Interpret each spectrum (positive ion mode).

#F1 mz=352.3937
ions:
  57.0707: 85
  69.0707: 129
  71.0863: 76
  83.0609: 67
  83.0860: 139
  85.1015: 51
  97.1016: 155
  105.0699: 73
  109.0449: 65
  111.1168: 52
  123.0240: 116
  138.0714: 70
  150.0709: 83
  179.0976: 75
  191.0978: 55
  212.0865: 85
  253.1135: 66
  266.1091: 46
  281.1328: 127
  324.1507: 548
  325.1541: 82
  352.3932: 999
Tentative composition C24H50N+. It comes off at 5.9 min.

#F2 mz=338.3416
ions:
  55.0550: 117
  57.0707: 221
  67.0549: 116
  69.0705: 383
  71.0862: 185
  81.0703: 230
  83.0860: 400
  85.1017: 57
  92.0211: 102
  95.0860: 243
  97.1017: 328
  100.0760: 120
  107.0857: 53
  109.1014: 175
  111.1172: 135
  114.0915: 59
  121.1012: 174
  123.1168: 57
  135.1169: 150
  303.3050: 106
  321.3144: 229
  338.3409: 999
Likely formula C22H43NO ([M+H]+, ion C22H44NO+). Likely class: Fatty Acyls. (p = 0.92). It comes off at 6.0 min.
Peaks:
  338.3409: C22H44NO+ precursor
  303.3050: C22H39+ (loss of H2O + NH3)
  135.1169: C10H15+
  123.1168: C9H15+
  121.1012: C9H13+
  114.0915: C6H12NO+
  111.1172: C8H15+
  109.1014: C8H13+
  107.0857: C8H11+
  100.0760: C5H10NO+
  97.1017: C7H13+
  95.0860: C7H11+
  85.1017: C6H13+
  83.0860: C6H11+
  81.0703: C6H9+
  71.0862: C5H11+
  69.0705: C5H9+
  67.0549: C5H7+
  57.0707: C4H9+
  55.0550: C4H7+

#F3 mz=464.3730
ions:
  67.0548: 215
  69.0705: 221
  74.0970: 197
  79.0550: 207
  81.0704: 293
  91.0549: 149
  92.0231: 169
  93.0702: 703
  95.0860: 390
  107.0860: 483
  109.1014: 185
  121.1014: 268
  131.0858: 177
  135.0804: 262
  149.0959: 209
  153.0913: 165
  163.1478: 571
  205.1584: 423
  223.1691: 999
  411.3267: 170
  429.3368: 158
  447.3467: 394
Tentative composition C28H50NO4+. (p = 0.50). It comes off at 6.0 min.
Peaks:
  447.3467: C28H47O4+ (loss of NH3)
  429.3368: C28H45O3+ (loss of H2O + NH3)
  411.3267: C28H43O2+ (loss of 2 H2O + NH3)
  223.1691: C14H23O2+
  205.1584: C14H21O+
  163.1478: C12H19+
  153.0913: C9H13O2+
  149.0959: C10H13O+
  135.0804: C9H11O+
  131.0858: C10H11+
  121.1014: C9H13+
  109.1014: C8H13+
  107.0860: C8H11+
  95.0860: C7H11+
  93.0702: C7H9+
  91.0549: C7H7+
  81.0704: C6H9+
  79.0550: C6H7+
  74.0970: C4H12N+
  69.0705: C5H9+
  67.0548: C5H7+

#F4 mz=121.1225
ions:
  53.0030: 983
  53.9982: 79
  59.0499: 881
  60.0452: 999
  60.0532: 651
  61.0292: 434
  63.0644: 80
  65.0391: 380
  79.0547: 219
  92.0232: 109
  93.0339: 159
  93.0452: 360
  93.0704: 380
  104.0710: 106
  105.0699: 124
No formula scored well. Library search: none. It comes off at 6.0 min.

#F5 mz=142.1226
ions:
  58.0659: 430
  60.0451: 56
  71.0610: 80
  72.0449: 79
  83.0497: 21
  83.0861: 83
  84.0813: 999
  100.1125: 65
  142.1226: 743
Likely formula C8H15NO ([M+H]+, ion C8H16NO+). (p = 0.72). It comes off at 6.0 min.
Peaks:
  142.1226: C8H16NO+ precursor
  100.1125: C6H14N+ (loss of C2H2O)
  84.0813: C5H10N+ (loss of C3H6O)
  83.0861: C6H11+ (loss of C2H5NO)
  72.0449: C3H6NO+ (loss of C5H10)
  60.0451: C2H6NO+ (loss of C6H10)
  58.0659: C3H8N+ (loss of C5H8O)

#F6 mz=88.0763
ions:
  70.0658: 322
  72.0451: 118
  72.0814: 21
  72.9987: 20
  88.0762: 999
Likely formula C4H9NO ([M+H]+, ion C4H10NO+). (p = 0.83). It comes off at 6.0 min.
Peaks:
  88.0762: C4H10NO+ precursor
  72.0451: C3H6NO+ (loss of CH4)
  70.0658: C4H8N+ (loss of H2O)

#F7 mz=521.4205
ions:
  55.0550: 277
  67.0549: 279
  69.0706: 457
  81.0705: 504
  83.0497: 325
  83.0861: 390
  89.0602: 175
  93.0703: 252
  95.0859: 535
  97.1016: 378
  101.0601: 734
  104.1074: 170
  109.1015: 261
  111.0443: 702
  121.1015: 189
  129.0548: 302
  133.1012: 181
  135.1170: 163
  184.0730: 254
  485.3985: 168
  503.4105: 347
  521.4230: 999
Losses from the precursor: H2O to 503.4105. Fragments with one fitting formula: 135.1170 C10H15+, 133.1012 C10H13+, 129.0548 C6H9O3+, 121.1015 C9H13+, 111.0443 C6H7O2+, 109.1015 C8H13+, 104.1074 C5H14NO+, 101.0601 C5H9O2+, 97.1016 C7H13+, 95.0859 C7H11+, 93.0703 C7H9+, 89.0602 C4H9O2+, 83.0861 C6H11+, 83.0497 C5H7O+, 81.0705 C6H9+, 69.0706 C5H9+, 67.0549 C5H7+. Commonly read as 104.1074 (choline), 89.0602 (polyethylene glycol unit), though other structures fit. No formula scored well. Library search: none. It comes off at 6.0 min.

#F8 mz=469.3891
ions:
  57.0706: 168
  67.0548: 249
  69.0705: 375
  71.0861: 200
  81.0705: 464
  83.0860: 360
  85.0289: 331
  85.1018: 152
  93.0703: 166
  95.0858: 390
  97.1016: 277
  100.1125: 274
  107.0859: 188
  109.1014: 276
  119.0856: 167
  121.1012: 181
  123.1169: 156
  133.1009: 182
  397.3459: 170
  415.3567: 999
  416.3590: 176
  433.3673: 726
Fragments with one fitting formula: 123.1169 C9H15+, 121.1012 C9H13+, 119.0856 C9H11+, 109.1014 C8H13+, 107.0859 C8H11+, 100.1125 C6H14N+, 97.1016 C7H13+, 95.0858 C7H11+, 93.0703 C7H9+, 85.1018 C6H13+, 85.0289 C4H5O2+, 83.0860 C6H11+, 81.0705 C6H9+, 71.0861 C5H11+, 69.0705 C5H9+, 67.0548 C5H7+. No formula scored well. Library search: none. It comes off at 6.0 min.

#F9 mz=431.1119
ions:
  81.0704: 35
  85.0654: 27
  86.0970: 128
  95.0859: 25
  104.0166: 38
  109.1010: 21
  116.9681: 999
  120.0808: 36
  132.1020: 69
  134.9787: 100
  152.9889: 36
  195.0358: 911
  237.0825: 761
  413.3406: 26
Fragments with one fitting formula: 132.1020 C6H14NO2+, 86.0970 C5H12N+. No formula scored well. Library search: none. It comes off at 6.0 min.

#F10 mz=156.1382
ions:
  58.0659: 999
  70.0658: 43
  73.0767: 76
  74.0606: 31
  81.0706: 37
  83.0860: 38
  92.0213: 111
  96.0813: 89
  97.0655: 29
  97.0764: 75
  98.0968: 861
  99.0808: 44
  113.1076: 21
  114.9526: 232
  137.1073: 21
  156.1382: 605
Tentatively Triacetonamine, CC1(C)CC(=O)CC(C)(C)N1 (C9H17NO, [M+H]+). (p = 0.66). It comes off at 6.0 min.
Peaks:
  156.1382: C9H18NO+ precursor
  99.0808: C6H11O+ (loss of C3H7N)
  98.0968: C6H12N+ (loss of C3H6O)
  96.0813: C6H10N+ (loss of C3H8O)
  70.0658: C4H8N+ (loss of C5H10O)
  58.0659: C3H8N+ (loss of C6H10O)
Chance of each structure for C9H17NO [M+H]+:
  Triacetonamine, CC1(C)CC(=O)CC(C)(C)N1 (0.66)
  not listed (0.34)

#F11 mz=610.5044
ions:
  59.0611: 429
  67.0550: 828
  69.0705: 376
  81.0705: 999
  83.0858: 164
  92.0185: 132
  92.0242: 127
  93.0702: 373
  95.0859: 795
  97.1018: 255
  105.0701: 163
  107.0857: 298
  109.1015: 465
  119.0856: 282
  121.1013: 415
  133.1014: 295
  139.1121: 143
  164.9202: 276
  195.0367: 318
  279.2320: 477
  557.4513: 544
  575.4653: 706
Tentative composition C36H68NO6+. It comes off at 6.0 min.
Peaks:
  279.2320: C18H31O2+
  139.1121: C9H15O+
  133.1014: C10H13+
  121.1013: C9H13+
  119.0856: C9H11+
  109.1015: C8H13+
  107.0857: C8H11+
  105.0701: C8H9+
  97.1018: C7H13+
  95.0859: C7H11+
  93.0702: C7H9+
  83.0858: C6H11+
  81.0705: C6H9+
  69.0705: C5H9+
  67.0550: C5H7+

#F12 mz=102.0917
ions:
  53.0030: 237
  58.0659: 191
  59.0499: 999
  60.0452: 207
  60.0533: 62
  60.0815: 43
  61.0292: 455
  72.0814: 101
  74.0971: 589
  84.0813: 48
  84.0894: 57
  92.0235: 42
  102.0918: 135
Tentative composition C5H12NO+. (p = 0.90). It comes off at 6.0 min.
Peaks:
  102.0918: C5H12NO+ precursor
  84.0813: C5H10N+ (loss of H2O)
  74.0971: C4H12N+ (loss of CO)
  72.0814: C4H10N+ (loss of CH2O)
  60.0815: C3H10N+ (loss of C2H2O)
  60.0452: C2H6NO+ (loss of C3H6)
  59.0499: C3H7O+ (loss of C2H5N)
  58.0659: C3H8N+ (loss of C2H4O)

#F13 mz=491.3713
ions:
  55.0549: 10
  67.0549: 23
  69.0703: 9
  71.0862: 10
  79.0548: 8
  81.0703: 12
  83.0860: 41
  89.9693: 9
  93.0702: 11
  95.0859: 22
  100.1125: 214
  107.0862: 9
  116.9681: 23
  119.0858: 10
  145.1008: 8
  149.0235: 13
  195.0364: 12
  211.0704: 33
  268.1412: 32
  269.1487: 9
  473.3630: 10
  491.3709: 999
Fragments with one fitting formula: 100.1125 C6H14N+, 95.0859 C7H11+, 83.0860 C6H11+, 81.0703 C6H9+, 67.0549 C5H7+. No formula scored well. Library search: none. It comes off at 6.0 min.

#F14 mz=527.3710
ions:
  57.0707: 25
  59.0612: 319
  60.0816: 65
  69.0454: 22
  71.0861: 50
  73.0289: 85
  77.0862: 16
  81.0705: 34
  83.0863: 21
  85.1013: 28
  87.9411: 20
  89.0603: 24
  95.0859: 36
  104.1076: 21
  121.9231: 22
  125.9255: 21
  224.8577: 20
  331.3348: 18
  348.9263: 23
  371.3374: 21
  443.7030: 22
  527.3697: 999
Tentative composition C31H52NaO5+. Another ion of the same compound would help confirm this. It comes off at 6.0 min.

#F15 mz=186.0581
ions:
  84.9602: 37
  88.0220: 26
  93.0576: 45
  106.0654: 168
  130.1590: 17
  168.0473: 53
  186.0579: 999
Tentative composition C8H12NO2S+. (p = 0.62). It comes off at 6.0 min.
Peaks:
  186.0579: C8H12NO2S+ precursor
  168.0473: C8H10NOS+ (loss of H2O)
  106.0654: C7H8N+ (loss of CH4O2S)
  93.0576: C6H7N+•
  88.0220: C3H6NS+ (loss of C5H6O2)

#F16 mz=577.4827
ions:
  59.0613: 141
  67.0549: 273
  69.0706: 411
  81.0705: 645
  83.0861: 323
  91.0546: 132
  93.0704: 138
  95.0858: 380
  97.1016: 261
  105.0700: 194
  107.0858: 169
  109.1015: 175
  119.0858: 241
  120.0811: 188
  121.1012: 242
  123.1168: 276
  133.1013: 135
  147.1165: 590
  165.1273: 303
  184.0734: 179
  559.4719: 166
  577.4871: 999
Fragments with one fitting formula: 133.1013 C10H13+, 123.1168 C9H15+, 121.1012 C9H13+, 120.0811 C8H10N+, 119.0858 C9H11+, 109.1015 C8H13+, 107.0858 C8H11+, 105.0700 C8H9+, 97.1016 C7H13+, 95.0858 C7H11+, 93.0704 C7H9+, 91.0546 C7H7+, 83.0861 C6H11+, 81.0705 C6H9+, 69.0706 C5H9+, 67.0549 C5H7+. Commonly read as 120.0811 (phenylalanine immonium), 91.0546 (benzyl or tropylium), though other structures fit. No formula scored well. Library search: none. It comes off at 6.0 min.

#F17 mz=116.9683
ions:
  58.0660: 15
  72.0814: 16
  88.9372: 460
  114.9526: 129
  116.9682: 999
Likely inorganic or metal-containing ion. (p = 0.80). It comes off at 6.0 min.

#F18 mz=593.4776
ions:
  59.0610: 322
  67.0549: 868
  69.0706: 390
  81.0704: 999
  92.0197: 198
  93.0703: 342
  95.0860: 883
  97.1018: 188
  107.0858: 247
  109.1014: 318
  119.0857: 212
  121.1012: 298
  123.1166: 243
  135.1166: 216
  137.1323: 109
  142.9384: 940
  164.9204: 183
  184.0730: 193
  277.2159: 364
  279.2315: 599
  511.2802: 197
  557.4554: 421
Tentative composition C36H65O6+. (p = 0.83). It comes off at 6.1 min.
Peaks:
  184.0730: C9H12O4+•
  137.1323: C10H17+
  135.1166: C10H15+
  123.1166: C9H15+
  121.1012: C9H13+
  119.0857: C9H11+
  109.1014: C8H13+
  107.0858: C8H11+
  97.1018: C7H13+
  95.0860: C7H11+
  93.0703: C7H9+
  81.0704: C6H9+
  69.0706: C5H9+
  67.0549: C5H7+

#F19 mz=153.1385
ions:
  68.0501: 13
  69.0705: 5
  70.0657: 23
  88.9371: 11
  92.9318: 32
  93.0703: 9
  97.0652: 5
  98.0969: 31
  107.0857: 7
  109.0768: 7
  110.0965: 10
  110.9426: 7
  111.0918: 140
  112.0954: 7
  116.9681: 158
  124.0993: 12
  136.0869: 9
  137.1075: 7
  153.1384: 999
The ion is C9H17N2+. (p = 0.99). It comes off at 6.1 min.
Peaks:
  153.1384: C9H17N2+ precursor
  137.1075: C8H13N2+ (loss of CH4)
  111.0918: C6H11N2+ (loss of C3H6)
  110.0965: C7H12N+ (loss of C2H5N)
  109.0768: C6H9N2+ (loss of C3H8)
  107.0857: C8H11+ (loss of CH6N2)
  98.0969: C6H12N+ (loss of C3H5N)
  93.0703: C7H9+ (loss of C2H8N2)
  70.0657: C4H8N+ (loss of C5H9N)
  68.0501: C4H6N+ (loss of C5H11N)

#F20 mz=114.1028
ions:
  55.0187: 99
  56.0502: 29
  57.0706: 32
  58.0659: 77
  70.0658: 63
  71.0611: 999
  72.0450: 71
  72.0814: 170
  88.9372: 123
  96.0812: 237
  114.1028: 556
Likely formula C5H11N3 ([M+H]+, ion C5H12N3+). (p = 0.73). It comes off at 6.1 min.
Peaks:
  114.1028: C5H12N3+ precursor
  72.0814: C4H10N+ (loss of CH2N2)
  71.0611: C3H7N2+ (loss of C2H5N)
  70.0658: C4H8N+ (loss of CH4N2)
  58.0659: C3H8N+ (loss of C2H4N2)

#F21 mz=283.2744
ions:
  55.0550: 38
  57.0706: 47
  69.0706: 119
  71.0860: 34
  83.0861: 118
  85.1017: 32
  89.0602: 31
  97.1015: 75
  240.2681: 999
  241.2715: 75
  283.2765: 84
Likely formula C17H34N2O ([M+H]+, ion C17H35N2O+). It comes off at 6.1 min.

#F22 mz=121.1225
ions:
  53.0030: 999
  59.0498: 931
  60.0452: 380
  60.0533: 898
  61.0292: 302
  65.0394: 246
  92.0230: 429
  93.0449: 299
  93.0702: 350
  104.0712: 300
No formula scored well. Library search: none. It comes off at 6.1 min.

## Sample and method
Sample origin: Homo sapiens
Instrument: Q-Exactive MS
Study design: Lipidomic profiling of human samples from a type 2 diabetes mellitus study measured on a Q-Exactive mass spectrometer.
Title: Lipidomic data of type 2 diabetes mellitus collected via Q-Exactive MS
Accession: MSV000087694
